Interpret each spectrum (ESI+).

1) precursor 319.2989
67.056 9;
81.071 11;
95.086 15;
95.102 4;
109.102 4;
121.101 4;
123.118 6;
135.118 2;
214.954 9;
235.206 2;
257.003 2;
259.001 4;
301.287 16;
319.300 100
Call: Ion formula probably C22H39O+. This scan alone may not settle the call. Eluted at 232 s.

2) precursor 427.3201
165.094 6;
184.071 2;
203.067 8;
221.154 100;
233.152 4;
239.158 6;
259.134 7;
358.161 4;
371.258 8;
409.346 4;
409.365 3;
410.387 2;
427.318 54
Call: Ion formula probably C28H43O3+. This scan alone may not settle the call. Eluted at 232 s.

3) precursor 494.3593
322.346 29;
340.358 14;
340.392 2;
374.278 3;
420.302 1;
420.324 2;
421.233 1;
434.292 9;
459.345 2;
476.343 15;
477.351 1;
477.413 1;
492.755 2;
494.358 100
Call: Probably LPE O-20:1, C25H52NO6P, as [M+H]+. This scan alone may not settle the call. Eluted at 233 s.

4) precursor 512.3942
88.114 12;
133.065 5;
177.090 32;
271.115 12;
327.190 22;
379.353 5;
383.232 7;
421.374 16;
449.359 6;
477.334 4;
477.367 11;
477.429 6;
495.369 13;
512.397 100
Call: Ion formula probably C29H54NO6+. This scan alone may not settle the call. Eluted at 233 s.

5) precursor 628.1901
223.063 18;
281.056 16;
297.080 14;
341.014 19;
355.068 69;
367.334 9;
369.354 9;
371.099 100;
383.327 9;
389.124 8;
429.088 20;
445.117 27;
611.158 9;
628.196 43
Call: Likely siloxane background ion. Eluted at 234 s.

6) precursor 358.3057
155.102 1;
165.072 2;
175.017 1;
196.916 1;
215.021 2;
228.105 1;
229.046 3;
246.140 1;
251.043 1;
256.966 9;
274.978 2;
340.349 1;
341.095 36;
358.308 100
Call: Composition C22H41NNaO+; not identified further. Another ion of the same compound would help confirm this. Eluted at 235 s.

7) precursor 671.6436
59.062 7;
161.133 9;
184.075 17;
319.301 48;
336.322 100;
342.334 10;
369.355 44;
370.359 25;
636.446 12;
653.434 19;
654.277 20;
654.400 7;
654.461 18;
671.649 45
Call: Composition C44H83N2O2+; not identified further. This scan alone may not settle the call. Eluted at 236 s.

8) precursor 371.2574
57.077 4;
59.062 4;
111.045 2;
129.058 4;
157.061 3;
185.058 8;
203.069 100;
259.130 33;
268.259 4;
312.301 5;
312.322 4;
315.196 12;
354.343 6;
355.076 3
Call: C24H35O3+; most likely C24H34O3 as [M+H]+. No structure assigned. Eluted at 237 s.

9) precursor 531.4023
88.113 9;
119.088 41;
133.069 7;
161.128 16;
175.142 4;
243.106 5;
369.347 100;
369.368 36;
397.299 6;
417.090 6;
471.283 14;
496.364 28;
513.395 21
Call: Ion formula probably C33H55O5+. This scan alone may not settle the call. Eluted at 238 s.

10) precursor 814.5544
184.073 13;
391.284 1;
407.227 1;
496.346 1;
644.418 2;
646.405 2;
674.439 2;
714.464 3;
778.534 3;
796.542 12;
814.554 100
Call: C44H81NO10P+; most likely C44H80NO10P as [M+H]+. No structure assigned. Likely class: Glycerophospholipids. Eluted at 241 s.

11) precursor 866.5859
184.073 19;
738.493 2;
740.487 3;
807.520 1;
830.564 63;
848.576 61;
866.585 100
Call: Tentatively the lipid PC 40:6;O2 (C48H84NO10P, [M+H]+). Eluted at 241 s.

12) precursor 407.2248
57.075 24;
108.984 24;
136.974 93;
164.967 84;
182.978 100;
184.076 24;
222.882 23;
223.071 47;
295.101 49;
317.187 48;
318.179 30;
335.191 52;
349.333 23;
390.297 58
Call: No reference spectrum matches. No formula scored well. Eluted at 243 s.

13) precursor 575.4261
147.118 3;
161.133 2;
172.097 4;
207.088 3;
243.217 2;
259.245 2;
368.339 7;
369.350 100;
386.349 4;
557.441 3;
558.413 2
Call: C35H59O6+; most likely C35H58O6 as [M+H]+. No structure assigned. Likely class: Steroids and steroid derivatives. Eluted at 244 s.
Possible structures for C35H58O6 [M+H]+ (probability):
  CC(C)CCCC(C)C1CCC2C3CC=C4CC(OC(=O)CCC(=O)OCCOCCO)CCC4(C)C3CCC12C: 0.23
  COCCOC(=O)C(CCO)C(=O)OC1CCC2(C)C(=CCC3C2CCC2(C)C(C(C)CCCC(C)C)CCC32)C1: 0.17
  CC(C)CCCC(C)C1CCC2C3CC=C4CC(OC(=O)OCC5CC(O)CC(O)C5O)CCC4(C)C3CCC12C: 0.06
  CC(C)CCCC(C)C1CCC2C3CC=C4CC(C(CCOCCO)(CC(=O)O)C(=O)O)CCC4(C)C3CCC12C: 0.05
  other: 0.49

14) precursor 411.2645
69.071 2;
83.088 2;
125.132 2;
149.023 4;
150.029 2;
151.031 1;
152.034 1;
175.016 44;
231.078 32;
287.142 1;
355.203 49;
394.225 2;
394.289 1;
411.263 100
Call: Main product ions: 355.203 C19H32O4P+, 231.078 C10H16O4P+, 175.016 C6H8O4P+, 125.132 C9H17+. Ion formula probably C23H40O4P+. Eluted at 245 s.
Possible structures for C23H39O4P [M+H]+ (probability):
  CCCCOP(=O)(OCCCC)Oc1ccc(C2CCC(CCC)CC2)cc1 (in silico): 0.15
  other: 0.85

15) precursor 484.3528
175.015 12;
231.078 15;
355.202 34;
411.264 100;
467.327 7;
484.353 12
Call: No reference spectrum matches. Candidate ion formulas, none certain: C27H51NO4P+, score 0.58; C29H46N3O3+, score 0.35. Eluted at 246 s.

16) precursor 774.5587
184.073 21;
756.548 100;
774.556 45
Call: Probably PC 34:2;O, C42H80NO9P, as [M+H]+. Eluted at 247 s.

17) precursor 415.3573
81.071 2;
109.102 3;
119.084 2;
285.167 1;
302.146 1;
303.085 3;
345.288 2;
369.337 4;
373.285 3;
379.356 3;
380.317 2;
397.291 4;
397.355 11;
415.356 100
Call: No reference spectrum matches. No formula scored well. By mass alone: 109.102 C8H13+, 81.071 C6H9+. Eluted at 248 s.

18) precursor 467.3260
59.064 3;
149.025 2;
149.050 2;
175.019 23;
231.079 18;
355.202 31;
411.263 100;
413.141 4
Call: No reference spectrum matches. Candidate ion formulas, none certain: C29H43N2O3+, score 0.17. Eluted at 248 s.

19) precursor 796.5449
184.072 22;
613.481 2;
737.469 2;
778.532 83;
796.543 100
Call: Ion formula probably C44H79NO9P+. This scan alone may not settle the call. Eluted at 249 s.

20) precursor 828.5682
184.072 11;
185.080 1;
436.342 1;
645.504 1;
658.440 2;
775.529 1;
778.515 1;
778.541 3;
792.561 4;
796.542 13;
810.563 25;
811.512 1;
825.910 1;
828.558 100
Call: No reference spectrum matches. No formula scored well. Mass differences fit H2O to 810.563, CH4O to 796.542. Eluted at 250 s.

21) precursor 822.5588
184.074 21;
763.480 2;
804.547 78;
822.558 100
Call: Composition C46H81NO9P+; not identified further. This scan alone may not settle the call. Eluted at 252 s.

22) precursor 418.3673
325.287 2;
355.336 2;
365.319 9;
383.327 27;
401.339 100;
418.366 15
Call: Tentatively 7-Oxocholesterol, CC(C)CCCC(C)C1CCC2C3C(=O)C=C4CC(O)CCC4(C)C3CCC12C (C27H44O2, [M+NH4]+). Likely class: Steroids and steroid derivatives. Eluted at 253 s.
Possible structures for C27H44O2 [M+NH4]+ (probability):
  7-Oxocholesterol, CC(C)CCCC(C)C1CCC2C3C(=O)C=C4CC(O)CCC4(C)C3CCC12C: 0.53
  CC(C)CCCC(C)C1CCC2C3CC(O)C4=CC(=O)CCC4(C)C3CCC12C: 0.11
  CC(C)CCCC(C)C1CCC2C3CCC45OC4C(=O)CCC5(C)C3CCC12C: 0.06
  CC(C)CCCC(C)C1CCC2C3CC(O)=C4CC5OC5CC4(C)C3CCC12C: 0.03
  other: 0.27

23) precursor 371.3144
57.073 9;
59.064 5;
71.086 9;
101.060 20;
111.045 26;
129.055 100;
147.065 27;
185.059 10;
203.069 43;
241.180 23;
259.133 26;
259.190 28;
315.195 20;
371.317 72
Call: Main product ions: 259.190 C14H27O4+, 147.065 C6H11O4+, 129.055 C6H9O3+, 111.045 C6H7O2+. Tentatively Di(2-ethylhexyl) adipate, CCCCC(CC)COC(=O)CCCCC(=O)OCC(CC)CCCC (C22H42O4, [M+H]+). Likely class: Fatty Acyls. Eluted at 255 s.
Possible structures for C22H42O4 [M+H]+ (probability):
  Di(2-ethylhexyl) adipate, CCCCC(CC)COC(=O)CCCCC(=O)OCC(CC)CCCC: 0.55
  Dioctyl adipate, CCCCCCCCOC(=O)CCCCC(=O)OCCCCCCCC: 0.12
  bis(6-methylheptyl) hexanedioate, CC(C)CCCCCOC(=O)CCCCC(=O)OCCCCCC(C)C: 0.04
  other: 0.29

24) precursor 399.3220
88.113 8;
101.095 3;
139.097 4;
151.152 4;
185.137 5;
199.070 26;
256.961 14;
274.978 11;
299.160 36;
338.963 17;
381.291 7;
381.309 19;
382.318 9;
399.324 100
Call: Ion formula probably C27H43O2+. This scan alone may not settle the call. Eluted at 258 s.

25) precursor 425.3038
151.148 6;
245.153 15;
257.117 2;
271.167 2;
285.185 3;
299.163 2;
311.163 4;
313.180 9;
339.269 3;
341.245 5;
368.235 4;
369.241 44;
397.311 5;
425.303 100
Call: Ion formula probably C28H41O3+. Eluted at 258 s.

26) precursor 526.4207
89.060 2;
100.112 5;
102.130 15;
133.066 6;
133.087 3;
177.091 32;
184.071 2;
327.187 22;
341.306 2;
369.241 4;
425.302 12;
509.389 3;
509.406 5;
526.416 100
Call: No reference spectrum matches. No formula scored well. By mass alone: 100.112 C6H14N+, 89.060 C4H9O2+. Eluted at 259 s.

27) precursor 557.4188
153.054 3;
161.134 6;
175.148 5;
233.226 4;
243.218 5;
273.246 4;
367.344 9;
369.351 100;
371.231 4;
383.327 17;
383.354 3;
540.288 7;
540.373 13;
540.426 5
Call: Ion formula probably C35H57O5+. Likely class: Steroids and steroid derivatives. This scan alone may not settle the call. Eluted at 259 s.

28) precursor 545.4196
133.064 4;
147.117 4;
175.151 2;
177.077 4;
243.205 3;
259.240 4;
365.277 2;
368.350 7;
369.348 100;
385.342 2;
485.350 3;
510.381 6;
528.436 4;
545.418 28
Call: Ion formula probably C34H57O5+. This scan alone may not settle the call. Eluted at 261 s.

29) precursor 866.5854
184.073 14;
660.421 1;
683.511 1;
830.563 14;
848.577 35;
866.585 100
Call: Tentatively the lipid PC 40:6;O2 (C48H84NO10P, [M+H]+). Eluted at 265 s.

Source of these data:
Organism: Rattus norvegicus
Study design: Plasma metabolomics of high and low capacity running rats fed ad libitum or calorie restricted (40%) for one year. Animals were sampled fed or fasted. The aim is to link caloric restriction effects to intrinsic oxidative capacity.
Feeding state: Fast
Time: 52 weeks of diet
Material: plasma
Genotype: low capacity runner
Treatment: ad libitum feeding
Method: reversed phase LC-QTOF
Data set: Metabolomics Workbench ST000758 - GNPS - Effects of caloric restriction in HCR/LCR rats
